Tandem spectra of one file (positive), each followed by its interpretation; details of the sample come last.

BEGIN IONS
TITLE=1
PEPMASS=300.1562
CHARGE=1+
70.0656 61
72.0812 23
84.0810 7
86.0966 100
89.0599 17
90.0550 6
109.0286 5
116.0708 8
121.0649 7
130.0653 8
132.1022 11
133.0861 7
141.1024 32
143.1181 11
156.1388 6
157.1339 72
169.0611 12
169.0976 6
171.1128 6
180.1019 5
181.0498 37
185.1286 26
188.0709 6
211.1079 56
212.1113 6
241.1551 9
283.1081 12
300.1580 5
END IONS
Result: Likely formula C13H21N3O5 ([M+H]+, ion C13H22N3O5+). Likely class: Carboxylic acids and derivatives. This scan alone may not settle the call. Estimated probability 0.79. RT = 2.1 min.
Fragment ions: 70.0656 = C4H8N+ | 72.0812 = C4H10N+ | 84.0810 = C5H10N+ | 86.0966 = C5H12N+ | 89.0599 = C4H9O2+ | 90.0550 = C3H8NO2+ | 109.0286 = C6H5O2+ | 116.0708 = C5H10NO2+ | 121.0649 = C8H9O+ | 130.0653 = C9H8N+ | 132.1022 = C6H14NO2+ | 133.0861 = C6H13O3+ | 141.1024 = C7H13N2O+ | 143.1181 = C7H15N2O+ | 156.1388 = C9H18NO+ | 157.1339 = C8H17N2O+ | 169.0611 = C7H9N2O3+ | 169.0976 = C8H13N2O2+ | 171.1128 = C8H15N2O2+ | 180.1019 = C10H14NO2+ | 181.0498 = C9H9O4+ | 185.1286 = C9H17N2O2+ | 188.0709 = C11H10NO2+ | 211.1079 = C10H15N2O3+ loss of C3H7NO2 | 241.1551 = C12H21N2O3+ loss of CHNO2 | 300.1580 = precursor

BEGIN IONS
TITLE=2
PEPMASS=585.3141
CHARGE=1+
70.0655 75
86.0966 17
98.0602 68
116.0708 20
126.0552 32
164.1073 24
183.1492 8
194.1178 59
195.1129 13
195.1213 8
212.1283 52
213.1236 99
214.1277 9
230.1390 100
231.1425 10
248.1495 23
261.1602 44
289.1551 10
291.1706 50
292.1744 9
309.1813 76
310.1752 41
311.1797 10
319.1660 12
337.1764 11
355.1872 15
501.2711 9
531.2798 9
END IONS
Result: Likely formula C27H44N4O10 ([M+H]+, ion C27H45N4O10+). Estimated probability 0.85. RT = 2.0 min.
Candidates for C27H44N4O10 [M+H]+, with the chance of each: CC(C)CC(NCC(=O)C(O)C(O)C(O)CO)C(=O)N1CCCC1C(=O)N1CCCC1C(=O)N1CCCC1C(=O)O (in silico) (0.11) | CCC(C)C(NCC(=O)C(O)C(O)C(O)CO)C(=O)N1CCCC1C(=O)N1CCCC1C(=O)N1CCCC1C(=O)O (in silico) (0.03) | none of these (0.86)
Fragment ions: 70.0655 = C4H8N+ | 86.0966 = C5H12N+ | 98.0602 = C5H8NO+ | 116.0708 = C5H10NO2+ | 126.0552 = C6H8NO2+ | 164.1073 = C10H14NO+ | 183.1492 = C10H19N2O+ | 194.1178 = C11H16NO2+ | 195.1129 = C10H15N2O2+ | 212.1283 = C11H18NO3+ | 213.1236 = C10H17N2O3+ | 230.1390 = C11H20NO4+ | 248.1495 = C11H22NO5+ | 261.1602 = C15H21N2O2+ | 289.1551 = C16H21N2O3+ | 291.1706 = C16H23N2O3+ | 309.1813 = C16H25N2O4+ | 319.1660 = C17H23N2O4+ | 337.1764 = C17H25N2O5+ | 355.1872 = C17H27N2O6+

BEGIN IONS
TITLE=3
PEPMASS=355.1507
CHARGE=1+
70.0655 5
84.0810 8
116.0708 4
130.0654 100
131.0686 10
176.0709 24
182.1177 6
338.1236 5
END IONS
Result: Likely formula C16H19NO7 ([M+NH4]+, ion C16H23N2O7+). Likely class: Indoles and derivatives. Estimated probability 0.83. RT = 2.1 min.
Candidates for C16H19NO7 [M+NH4]+, with the chance of each: 1-DL-(Indole-3-acetyl)-myo-inositol, O=C(Cc1c[nH]c2ccccc12)OC1C(O)C(O)C(O)C(O)C1O (0.35) | (2,3,4,5,6-pentahydroxycyclohexyl) 2-(1H-indol-2-yl)acetate, O=C(Cc1cc2ccccc2[nH]1)OC1C(O)C(O)C(O)C(O)C1O (0.03) | none of these (0.62)
Fragment ions: 70.0655 = C4H8N+ | 84.0810 = C5H10N+ | 116.0708 = C5H10NO2+ | 130.0654 = C9H8N+ | 176.0709 = C10H10NO2+ | 182.1177 = C10H16NO2+ | 338.1236 = C16H20NO7+ loss of NH3

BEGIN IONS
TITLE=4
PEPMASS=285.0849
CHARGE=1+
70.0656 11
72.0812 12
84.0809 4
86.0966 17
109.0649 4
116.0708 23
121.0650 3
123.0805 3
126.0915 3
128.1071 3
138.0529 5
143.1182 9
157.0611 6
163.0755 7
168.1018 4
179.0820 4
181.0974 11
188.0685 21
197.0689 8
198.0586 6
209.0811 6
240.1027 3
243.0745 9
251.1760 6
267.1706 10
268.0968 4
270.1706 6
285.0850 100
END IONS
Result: Best ion formula, uncertain: C13H14N2NaO4+. Estimated probability 0.55. RT = 2.1 min.
Fragment ions: 70.0656 = C4H8N+ | 72.0812 = C4H10N+ | 84.0809 = C5H10N+ | 109.0649 = C7H9O+ | 116.0708 = C5H10NO2+ | 121.0650 = C8H9O+ | 123.0805 = C8H11O+ | 126.0915 = C7H12NO+ | 138.0529 = C5H9NNaO2+ | 157.0611 = C6H9N2O3+ | 163.0755 = C10H11O2+ | 179.0820 = C9H11N2O2+ | 181.0974 = C9H13N2O2+ | 188.0685 = C9H11NNaO2+ loss of C4H3NO2 | 197.0689 = C10H10N2NaO+ loss of C3H4O3 | 209.0811 = C11H13O4+ loss of C2HN2Na | 243.0745 = C11H12N2NaO3+ loss of C2H2O | 285.0850 = precursor

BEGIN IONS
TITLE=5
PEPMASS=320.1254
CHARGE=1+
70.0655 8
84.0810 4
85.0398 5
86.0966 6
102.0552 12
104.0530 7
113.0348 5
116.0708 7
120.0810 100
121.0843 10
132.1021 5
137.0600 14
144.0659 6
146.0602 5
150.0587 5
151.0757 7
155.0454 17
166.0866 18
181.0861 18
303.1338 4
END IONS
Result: Best ion formula, uncertain: C15H18N3O5+. This scan alone may not settle the call. Estimated probability 0.59. RT = 2.1 min.
Candidates for C15H17N3O5 [M+H]+, with the chance of each: NC(CC(=O)NC(Cc1c[nH]c2ccccc12)C(=O)O)C(=O)O (0.22) | aspartyltryptophan, NC(CC(=O)O)C(=O)NC(Cc1c[nH]c2ccccc12)C(=O)O (0.11) | none of these (0.67)
Fragment ions: 70.0655 = C4H8N+ | 84.0810 = C5H10N+ | 85.0398 = C3H5N2O+ | 86.0966 = C5H12N+ | 102.0552 = C4H8NO2+ | 113.0348 = C4H5N2O2+ | 116.0708 = C5H10NO2+ | 120.0810 = C8H10N+ | 137.0600 = C8H9O2+ | 144.0659 = C6H10NO3+ | 146.0602 = C9H8NO+ | 151.0757 = C9H11O2+ | 155.0454 = C6H7N2O3+ | 166.0866 = C9H12NO2+ | 181.0861 = C10H13O3+

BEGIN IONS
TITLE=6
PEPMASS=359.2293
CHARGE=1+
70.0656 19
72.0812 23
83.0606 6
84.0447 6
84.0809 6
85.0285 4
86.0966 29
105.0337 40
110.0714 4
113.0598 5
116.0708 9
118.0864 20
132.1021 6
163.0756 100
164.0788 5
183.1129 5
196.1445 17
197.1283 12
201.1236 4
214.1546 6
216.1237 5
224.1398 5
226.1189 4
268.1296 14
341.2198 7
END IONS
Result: Tentatively Gln-Leu-Val, CC(C)CC(NC(=O)C(N)CCC(N)=O)C(=O)NC(C(=O)O)C(C)C or a related isomer (C16H30N4O5, [M+H]+). Estimated probability 0.50. RT = 2.0 min.
Fragment ions: 70.0656 = C4H8N+ | 72.0812 = C4H10N+ | 83.0606 = C4H7N2+ | 84.0447 = C4H6NO+ | 84.0809 = C5H10N+ | 85.0285 = C4H5O2+ | 86.0966 = C5H12N+ | 105.0337 = C7H5O+ | 110.0714 = C5H8N3+ | 113.0598 = C6H9O2+ | 116.0708 = C5H10NO2+ | 118.0864 = C5H12NO2+ | 132.1021 = C6H14NO2+ | 163.0756 = C10H11O2+ | 183.1129 = C9H15N2O2+ | 196.1445 = C10H18N3O+ | 197.1283 = C10H17N2O2+ | 201.1236 = C9H17N2O3+ | 214.1546 = C10H20N3O2+ | 216.1237 = C10H18NO4+ | 224.1398 = C11H18N3O2+ | 226.1189 = C10H16N3O3+ | 341.2198 = C16H29N4O4+ loss of H2O

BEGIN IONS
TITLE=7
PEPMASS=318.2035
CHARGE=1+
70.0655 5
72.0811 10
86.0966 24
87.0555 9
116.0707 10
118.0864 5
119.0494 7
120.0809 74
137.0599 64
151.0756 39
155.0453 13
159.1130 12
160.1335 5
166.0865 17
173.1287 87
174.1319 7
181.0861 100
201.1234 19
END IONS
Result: Best ion formula, uncertain: C14H28N3O5+. This scan alone may not settle the call. Estimated probability 0.73. RT = 2.0 min.
Candidates for C14H27N3O5 [M+H]+, with the chance of each: Ser-Val-Ile, CCC(C)C(NC(=O)C(NC(=O)C(N)CO)C(C)C)C(=O)O (0.13) | Ser-Val-Leu, CC(C)CC(NC(=O)C(NC(=O)C(N)CO)C(C)C)C(=O)O (0.09) | Ser-Leu-Val, CC(C)CC(NC(=O)C(N)CO)C(=O)NC(C(=O)O)C(C)C (0.04) | none of these (0.74)
Fragment ions: 70.0655 = C4H8N+ | 72.0811 = C4H10N+ | 86.0966 = C5H12N+ | 87.0555 = C3H7N2O+ | 116.0707 = C5H10NO2+ | 118.0864 = C5H12NO2+ | 119.0494 = C8H7O+ | 120.0809 = C8H10N+ | 137.0599 = C8H9O2+ | 151.0756 = C9H11O2+ | 155.0453 = C6H7N2O3+ | 159.1130 = C7H15N2O2+ | 160.1335 = C8H18NO2+ | 166.0865 = C9H12NO2+ | 173.1287 = C8H17N2O2+ | 201.1234 = C9H17N2O3+

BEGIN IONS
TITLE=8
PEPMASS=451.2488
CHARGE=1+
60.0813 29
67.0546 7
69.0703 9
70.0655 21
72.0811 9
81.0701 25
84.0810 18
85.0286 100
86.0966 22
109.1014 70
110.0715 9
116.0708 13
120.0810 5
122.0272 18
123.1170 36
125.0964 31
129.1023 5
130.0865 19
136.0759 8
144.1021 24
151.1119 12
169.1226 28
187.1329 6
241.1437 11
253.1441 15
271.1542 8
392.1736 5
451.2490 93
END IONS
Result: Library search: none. Formula candidates: C21H35N6O3S+ (100% of fragment height). Low-mass fragments fit 169.1226 C10H17O2+, 151.1119 C10H15O+, 144.1021 C7H14NO2+, 136.0759 C8H10NO+, 130.0865 C6H12NO2+, 129.1023 C6H13N2O+, 125.0964 C8H13O+, 123.1170 C9H15+, 120.0810 C8H10N+, 116.0708 C5H10NO2+, 110.0715 C5H8N3+, 109.1014 C8H13+, 86.0966 C5H12N+, 85.0286 C4H5O2+, 84.0810 C5H10N+, 81.0701 C6H9+, 72.0811 C4H10N+, 70.0655 C4H8N+, 69.0703 C5H9+, 67.0546 C5H7+, 60.0813 C3H10N+. Often a marker: 86.0966 (leucine or isoleucine immonium), 85.0286 (the acylcarnitine marker), 84.0810 (lysine or pipecolate immonium); isomers are possible. RT = 2.0 min

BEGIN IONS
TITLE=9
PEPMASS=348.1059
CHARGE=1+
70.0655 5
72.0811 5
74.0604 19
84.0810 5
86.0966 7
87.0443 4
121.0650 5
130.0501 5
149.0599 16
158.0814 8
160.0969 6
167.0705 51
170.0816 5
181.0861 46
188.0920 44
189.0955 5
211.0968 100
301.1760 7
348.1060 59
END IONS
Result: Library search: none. Formula candidates: C10H23NO10P+ (88% of fragment height); C15H19NNaO7+ (88% of fragment height); C12H23KNO8+ (88% of fragment height). If C10H23NO10P+: fragments: 188.0920 C8H14NO4+, 181.0861 C10H13O3+, 170.0816 C8H12NO3+, 167.0705 C9H11O3+, 160.0969 C7H14NO3+, 158.0814 C7H12NO3+, 149.0599 C9H9O2+, 121.0650 C8H9O+, 87.0443 C4H7O2+. RT = 2.0 min

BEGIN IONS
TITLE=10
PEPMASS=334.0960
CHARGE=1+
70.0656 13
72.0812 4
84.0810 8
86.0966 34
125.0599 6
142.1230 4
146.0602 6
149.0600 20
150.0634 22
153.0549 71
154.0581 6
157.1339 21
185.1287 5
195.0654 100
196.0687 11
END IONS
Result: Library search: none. No formula scored well. Low-mass fragments fit 153.0549 C8H9O3+, 125.0599 C7H9O2+, 86.0966 C5H12N+, 84.0810 C5H10N+, 70.0656 C4H8N+. Often a marker: 86.0966 (leucine or isoleucine immonium); isomers are possible. RT = 2.1 min

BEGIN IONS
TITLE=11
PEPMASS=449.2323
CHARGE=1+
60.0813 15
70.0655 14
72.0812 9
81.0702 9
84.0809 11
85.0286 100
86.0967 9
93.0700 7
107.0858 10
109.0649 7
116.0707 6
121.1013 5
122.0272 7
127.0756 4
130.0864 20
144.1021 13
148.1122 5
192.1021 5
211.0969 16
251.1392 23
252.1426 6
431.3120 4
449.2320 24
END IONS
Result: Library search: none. Formula candidates: C20H37N2O7S+ (100% of fragment height). If C20H37N2O7S+: assigned ions: 251.1392 C13H19N2O3+, 211.0969 C11H15O4+, 192.1021 C11H14NO2+, 148.1122 C10H14N+, 144.1021 C7H14NO2+, 130.0864 C6H12NO2+, 127.0756 C7H11O2+, 122.0272 C3H8NO2S+, 116.0707 C5H10NO2+, 109.0649 C7H9O+, 107.0858 C8H11+, 93.0700 C7H9+, 86.0967 C5H12N+, 85.0286 C4H5O2+, 84.0809 C5H10N+, 81.0702 C6H9+, 72.0812 C4H10N+, 70.0655 C4H8N+, 60.0813 C3H10N+. RT = 2.0 min

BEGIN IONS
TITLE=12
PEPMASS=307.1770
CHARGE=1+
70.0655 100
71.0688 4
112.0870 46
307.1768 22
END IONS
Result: Likely formula C15H22N4O3 ([M+H]+, ion C15H23N4O3+). This scan alone may not settle the call. Estimated probability 0.71. RT = 2.0 min.
Fragment ions: 70.0655 = C4H8N+ | 112.0870 = C5H10N3+ | 307.1768 = precursor

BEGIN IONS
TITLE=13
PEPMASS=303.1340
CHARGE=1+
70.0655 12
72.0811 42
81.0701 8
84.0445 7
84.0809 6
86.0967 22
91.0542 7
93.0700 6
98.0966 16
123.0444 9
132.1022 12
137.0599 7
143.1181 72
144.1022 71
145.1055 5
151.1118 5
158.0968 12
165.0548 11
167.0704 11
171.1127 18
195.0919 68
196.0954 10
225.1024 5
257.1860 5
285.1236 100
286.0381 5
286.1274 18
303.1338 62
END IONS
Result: Likely formula C16H18N2O4 ([M+H]+, ion C16H19N2O4+). This scan alone may not settle the call. Estimated probability 0.83. RT = 2.0 min.
Candidates for C16H18N2O4 [M+H]+, with the chance of each: Aspergillspin B, OCC(O)C(O)CC(O)c1nccc2c1[nH]c1ccccc12 (0.42) | none of these (0.58)
Fragment ions: 70.0655 = C4H8N+ | 72.0811 = C4H10N+ | 81.0701 = C6H9+ | 84.0445 = C4H6NO+ | 84.0809 = C5H10N+ | 86.0967 = C5H12N+ | 91.0542 = C7H7+ | 93.0700 = C7H9+ | 98.0966 = C6H12N+ | 123.0444 = C7H7O2+ | 132.1022 = C6H14NO2+ | 137.0599 = C8H9O2+ | 144.1022 = C7H14NO2+ | 151.1118 = C10H15O+ | 158.0968 = C11H12N+ | 165.0548 = C9H9O3+ | 167.0704 = C9H11O3+ | 171.1127 = C8H15N2O2+ | 195.0919 = C13H11N2+ | 225.1024 = C14H13N2O+ loss of C2H6O3 | 285.1236 = C16H17N2O3+ loss of H2O | 303.1338 = precursor

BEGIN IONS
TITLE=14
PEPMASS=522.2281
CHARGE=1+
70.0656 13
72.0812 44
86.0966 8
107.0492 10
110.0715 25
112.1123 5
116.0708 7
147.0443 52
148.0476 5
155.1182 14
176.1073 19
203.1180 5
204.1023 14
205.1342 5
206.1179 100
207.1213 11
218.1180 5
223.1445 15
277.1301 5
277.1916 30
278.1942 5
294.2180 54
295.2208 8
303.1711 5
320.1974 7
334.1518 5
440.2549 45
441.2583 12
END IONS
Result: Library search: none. Formula candidates: C25H36N3O7S+ (96% of fragment height). Low-mass fragments fit 155.1182 C8H15N2O+, 116.0708 C5H10NO2+, 110.0715 C5H8N3+, 107.0492 C7H7O+, 86.0966 C5H12N+, 72.0812 C4H10N+, 70.0656 C4H8N+. Often a marker: 110.0715 (histidine immonium); isomers are possible. RT = 2.0 min

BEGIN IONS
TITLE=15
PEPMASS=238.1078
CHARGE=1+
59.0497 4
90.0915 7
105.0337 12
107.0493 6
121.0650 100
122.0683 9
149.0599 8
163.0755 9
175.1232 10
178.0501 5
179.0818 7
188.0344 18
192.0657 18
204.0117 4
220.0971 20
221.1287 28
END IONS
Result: [M+H]+ of C12H15NO4, probably 4-[2-(4-hydroxyphenyl)ethylamino]-4-oxobutanoic acid, O=C(O)CCC(=O)NCCc1ccc(O)cc1. Likely class: Phenols. Estimated probability 0.73. RT = 2.1 min.
Candidates for C12H15NO4 [M+H]+, with the chance of each: 4-[2-(4-hydroxyphenyl)ethylamino]-4-oxobutanoic acid, O=C(O)CCC(=O)NCCc1ccc(O)cc1 (0.73) | none of these (0.27)
Fragment ions: 59.0497 = C3H7O+ | 90.0915 = C4H12NO+ | 105.0337 = C7H5O+ | 107.0493 = C7H7O+ hydroxybenzyl | 121.0650 = C8H9O+ (piece *CCc1ccc(O)cc1) | 149.0599 = C9H9O2+ loss of C3H7NO2 | 163.0755 = C10H11O2+ loss of C2H5NO2 | 178.0501 = C9H8NO3+ loss of C3H8O | 192.0657 = C10H10NO3+ loss of C2H6O | 220.0971 = C12H14NO3+ loss of H2O

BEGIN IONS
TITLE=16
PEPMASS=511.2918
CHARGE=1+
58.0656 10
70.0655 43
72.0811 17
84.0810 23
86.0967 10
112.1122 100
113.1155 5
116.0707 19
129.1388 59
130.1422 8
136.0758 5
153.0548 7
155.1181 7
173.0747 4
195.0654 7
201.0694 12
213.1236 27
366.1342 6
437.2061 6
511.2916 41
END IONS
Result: Best ion formula, uncertain: C28H39N4O5+. Estimated probability 0.66. RT = 2.0 min.
Fragment ions: 58.0656 = C3H8N+ | 70.0655 = C4H8N+ | 72.0811 = C4H10N+ | 84.0810 = C5H10N+ | 86.0967 = C5H12N+ | 112.1122 = C7H14N+ | 116.0707 = C5H10NO2+ | 129.1388 = C7H17N2+ | 136.0758 = C8H10NO+ | 153.0548 = C8H9O3+ | 155.1181 = C8H15N2O+ | 195.0654 = C10H11O4+ | 201.0694 = C16H9+ | 213.1236 = C10H17N2O3+ | 366.1342 = C21H20NO5+ | 511.2916 = precursor

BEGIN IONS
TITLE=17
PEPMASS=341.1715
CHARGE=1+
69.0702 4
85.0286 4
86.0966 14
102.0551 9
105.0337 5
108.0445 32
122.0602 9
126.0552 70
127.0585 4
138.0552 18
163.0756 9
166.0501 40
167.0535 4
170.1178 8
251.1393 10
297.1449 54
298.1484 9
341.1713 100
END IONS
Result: Reads as metal adduct ion. Estimated probability 0.56. RT = 2.1 min

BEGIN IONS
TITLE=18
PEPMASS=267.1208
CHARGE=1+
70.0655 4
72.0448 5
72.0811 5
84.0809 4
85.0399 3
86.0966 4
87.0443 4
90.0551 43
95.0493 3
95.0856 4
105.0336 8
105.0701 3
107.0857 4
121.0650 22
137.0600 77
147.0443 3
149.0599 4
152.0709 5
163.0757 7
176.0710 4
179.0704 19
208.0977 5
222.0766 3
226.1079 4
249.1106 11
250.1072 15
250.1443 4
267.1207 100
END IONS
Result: Best ion formula, uncertain: C12H20NaO5+. This ion alone may not settle the call. Estimated probability 0.71. RT = 2.1 min.
Fragment ions: 87.0443 = C4H7O2+ | 95.0493 = C6H7O+ | 95.0856 = C7H11+ | 105.0336 = C7H5O+ | 105.0701 = C8H9+ | 107.0857 = C8H11+ | 121.0650 = C8H9O+ | 137.0600 = C8H9O2+ | 147.0443 = C9H7O2+ | 149.0599 = C9H9O2+ | 163.0757 = C10H11O2+ | 179.0704 = C10H11O3+ loss of C2H9NaO2 | 249.1106 = C12H18NaO4+ loss of H2O | 267.1207 = precursor

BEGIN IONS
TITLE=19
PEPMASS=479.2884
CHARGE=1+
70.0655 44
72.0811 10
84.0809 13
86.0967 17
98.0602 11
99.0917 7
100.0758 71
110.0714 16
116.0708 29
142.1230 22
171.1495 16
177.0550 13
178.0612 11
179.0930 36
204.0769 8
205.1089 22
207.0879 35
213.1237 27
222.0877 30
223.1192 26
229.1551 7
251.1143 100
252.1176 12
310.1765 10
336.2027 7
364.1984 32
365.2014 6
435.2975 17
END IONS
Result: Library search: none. No formula scored well. Losses from the precursor: CO2 to 435.2975. Low-mass fragments fit 171.1495 C9H19N2O+, 142.1230 C8H16NO+, 116.0708 C5H10NO2+, 110.0714 C5H8N3+, 100.0758 C5H10NO+, 99.0917 C5H11N2+, 98.0602 C5H8NO+, 86.0967 C5H12N+, 84.0809 C5H10N+, 72.0811 C4H10N+, 70.0655 C4H8N+. Often a marker: 110.0714 (histidine immonium), 86.0967 (leucine or isoleucine immonium), 70.0655 (proline immonium); isomers are possible. RT = 2.1 min

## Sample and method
Organism or sample type: Mus musculus
Mass spectrometer: Q Exactive
Material: feces
Method: C18 positive mode DDA Q Exactive
Project: Maternal Infant Mouse Antibiotics
